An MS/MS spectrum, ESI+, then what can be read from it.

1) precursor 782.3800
strong (>30%): 70.065 [C4H8N+] 86.096 [C5H12N+] 110.071 [C5H8N3+] 230.077 [C8H12N3O5+]
medium (5-30%): 84.081 [C5H10N+] 136.076 [C8H10NO+] 156.076 [C6H10N3O2+] 159.113 [C7H15N2O2+] 207.088 [C9H11N4O2+] 213.051 235.082 [C10H11N4O3+] 269.160 287.098 293.113 [C14H17N2O5+]
Call: C32H52N11O12+; most likely C32H51N11O12 as [M+H]+. No structure assigned. This scan alone may not settle the call. It comes off at 136 s.

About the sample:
Organism or sample type: Mus musculus
Instrument: Q Exactive
Sample: extract: methanol-water (1:1); method: reverse phase C18, positive ESI, Q Exactive; material: duodenum
Project: ABX 3D Mouse Plates 1-16
Keywords: 3DMouse
Repository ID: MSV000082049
